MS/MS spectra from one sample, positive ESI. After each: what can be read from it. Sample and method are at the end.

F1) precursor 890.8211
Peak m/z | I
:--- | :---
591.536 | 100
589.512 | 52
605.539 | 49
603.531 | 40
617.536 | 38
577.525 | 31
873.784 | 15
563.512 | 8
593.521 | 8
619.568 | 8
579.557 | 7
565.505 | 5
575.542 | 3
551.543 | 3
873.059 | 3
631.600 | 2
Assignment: Likely formula C56H104O6 ([M+NH4]+, ion C56H108NO6+). tR 28.6 min.

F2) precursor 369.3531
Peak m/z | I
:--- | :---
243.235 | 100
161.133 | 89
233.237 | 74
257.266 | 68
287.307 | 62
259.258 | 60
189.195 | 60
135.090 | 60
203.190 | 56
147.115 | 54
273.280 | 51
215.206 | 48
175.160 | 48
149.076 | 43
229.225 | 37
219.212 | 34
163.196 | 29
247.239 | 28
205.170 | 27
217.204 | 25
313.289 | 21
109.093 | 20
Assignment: The ion is C27H45+. This scan alone may not settle the call. Much of the strong signal is not assigned to this ion. tR 28.6 min.

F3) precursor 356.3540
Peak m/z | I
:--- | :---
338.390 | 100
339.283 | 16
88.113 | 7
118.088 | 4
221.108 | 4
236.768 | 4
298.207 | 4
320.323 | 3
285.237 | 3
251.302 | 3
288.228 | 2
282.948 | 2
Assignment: The ion is C22H46NO2+. Much of the strong signal is not assigned to this ion. tR 28.6 min.

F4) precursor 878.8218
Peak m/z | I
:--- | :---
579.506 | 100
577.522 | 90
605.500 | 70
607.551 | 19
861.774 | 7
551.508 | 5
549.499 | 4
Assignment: The ion is C55H108NO6+. This scan alone may not settle the call. Much of the strong signal is not assigned to this ion. tR 28.9 min.

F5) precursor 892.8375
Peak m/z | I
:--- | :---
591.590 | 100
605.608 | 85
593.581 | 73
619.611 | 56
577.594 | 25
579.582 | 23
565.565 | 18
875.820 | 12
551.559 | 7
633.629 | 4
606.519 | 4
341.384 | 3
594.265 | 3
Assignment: Tentative composition C56H110NO6+. tR 28.9 min.

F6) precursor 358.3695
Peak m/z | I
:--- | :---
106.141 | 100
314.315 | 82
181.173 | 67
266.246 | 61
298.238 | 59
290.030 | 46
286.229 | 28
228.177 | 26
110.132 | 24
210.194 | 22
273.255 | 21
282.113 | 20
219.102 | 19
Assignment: Tentative composition C22H48NO2+. tR 29.0 min.

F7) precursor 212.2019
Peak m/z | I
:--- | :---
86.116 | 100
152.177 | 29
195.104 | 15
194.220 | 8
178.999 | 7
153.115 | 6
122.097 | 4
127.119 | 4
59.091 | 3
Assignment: Tentative composition C13H26NO+. This scan alone may not settle the call. Much of the strong signal is not assigned to this ion. tR 29.0 min.

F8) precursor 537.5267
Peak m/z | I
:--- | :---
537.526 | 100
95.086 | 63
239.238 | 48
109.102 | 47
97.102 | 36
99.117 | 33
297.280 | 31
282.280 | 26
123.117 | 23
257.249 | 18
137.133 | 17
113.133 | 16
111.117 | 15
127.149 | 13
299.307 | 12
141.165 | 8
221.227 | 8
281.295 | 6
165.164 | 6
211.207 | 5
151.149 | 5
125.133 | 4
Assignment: Candidate ion formulas, none certain: C35H69O3+ (85% of fragment height). The first would be C35H68O3 as [M+H]+. Under C35H69O3+: main product ions: 297.280 C19H37O2+, 257.249 C16H33O2+, 239.238 C16H31O+, 221.227 C16H29+, 211.207 C14H27O+, 165.164 C12H21+, 151.149 C11H19+, 141.165 C10H21+, 137.133 C10H17+, 127.149 C9H19+, 125.133 C9H17+, 123.117 C9H15+, 113.133 C8H17+, 111.117 C8H15+, 109.102 C8H13+, 99.117 C7H15+, 97.102 C7H13+, 95.086 C7H11+. tR 29.0 min.

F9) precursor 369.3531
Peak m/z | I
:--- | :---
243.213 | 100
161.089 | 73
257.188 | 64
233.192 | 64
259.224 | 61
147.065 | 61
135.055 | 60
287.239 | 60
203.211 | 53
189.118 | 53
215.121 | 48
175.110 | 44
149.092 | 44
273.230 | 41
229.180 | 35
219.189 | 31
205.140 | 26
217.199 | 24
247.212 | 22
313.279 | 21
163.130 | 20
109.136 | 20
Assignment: Tentative composition C27H45+. Much of the strong signal is not assigned to this ion. tR 29.1 min.

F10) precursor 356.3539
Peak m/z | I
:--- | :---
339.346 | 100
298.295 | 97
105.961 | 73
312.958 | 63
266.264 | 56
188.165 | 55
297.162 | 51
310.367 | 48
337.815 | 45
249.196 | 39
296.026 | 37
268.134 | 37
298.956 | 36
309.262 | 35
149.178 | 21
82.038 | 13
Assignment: The ion is C22H46NO2+. Much of the strong signal is not assigned to this ion. tR 29.1 min.

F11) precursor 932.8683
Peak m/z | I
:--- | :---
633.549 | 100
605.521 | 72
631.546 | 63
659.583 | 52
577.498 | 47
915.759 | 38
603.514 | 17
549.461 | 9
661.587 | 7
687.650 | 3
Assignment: Likely formula C59H110O6 ([M+NH4]+, ion C59H114NO6+). Much of the strong signal is not assigned to this ion. tR 29.1 min.

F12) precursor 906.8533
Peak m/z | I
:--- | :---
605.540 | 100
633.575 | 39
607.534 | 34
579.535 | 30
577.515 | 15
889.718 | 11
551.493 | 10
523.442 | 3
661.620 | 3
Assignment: Tentative composition C57H112NO6+. Likely class: Glycerolipids. tR 29.1 min.
Annotated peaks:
- 605.540 C38H71NO4+•
- 607.534 C38H71O5+
- 633.575 C40H75NO4+•

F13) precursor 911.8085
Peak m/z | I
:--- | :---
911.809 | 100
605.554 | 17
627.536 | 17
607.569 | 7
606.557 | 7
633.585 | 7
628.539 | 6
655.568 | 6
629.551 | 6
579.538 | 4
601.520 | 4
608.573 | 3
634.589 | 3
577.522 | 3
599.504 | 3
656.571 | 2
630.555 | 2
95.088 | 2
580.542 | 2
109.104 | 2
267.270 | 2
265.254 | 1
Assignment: Likely formula C57H108O6 ([M+Na]+, ion C57H108NaO6+). Likely class: Glycerolipids. tR 29.1 min.
Annotated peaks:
- 265.254 C18H33O+
- 267.270 C18H35O+
- 577.522 C37H69O4+
- 579.538 C37H71O4+
- 599.504 C37H68NaO4+
- 601.520 C37H70NaO4+
- 605.554 C39H73O4+
- 607.569 C39H75O4+
- 627.536 C39H72NaO4+
- 629.551 C39H74NaO4+
- 633.585 C41H77O4+
- 655.568 C41H76NaO4+
- 911.809 C57H108NaO6+ (precursor)

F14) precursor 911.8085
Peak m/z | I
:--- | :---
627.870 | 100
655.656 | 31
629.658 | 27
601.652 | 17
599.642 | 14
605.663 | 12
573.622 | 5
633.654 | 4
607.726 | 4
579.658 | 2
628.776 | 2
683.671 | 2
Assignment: The ion is C57H108NaO6+. This scan alone may not settle the call. tR 29.1 min.

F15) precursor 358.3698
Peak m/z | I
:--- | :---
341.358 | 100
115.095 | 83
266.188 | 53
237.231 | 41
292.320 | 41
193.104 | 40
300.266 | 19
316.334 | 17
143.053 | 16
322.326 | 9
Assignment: Tentative composition C22H48NO2+. Much of the strong signal is not assigned to this ion. tR 29.1 min.

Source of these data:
Species: Homo sapiens
MS platform: LTQ Orbitrap Velos
Preparation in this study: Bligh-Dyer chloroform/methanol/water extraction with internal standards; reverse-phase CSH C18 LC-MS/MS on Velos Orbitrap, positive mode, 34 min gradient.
Treatment: viral protein S plasmid
Time: 48 h
Material: cells
Strain: HEK293T
Study: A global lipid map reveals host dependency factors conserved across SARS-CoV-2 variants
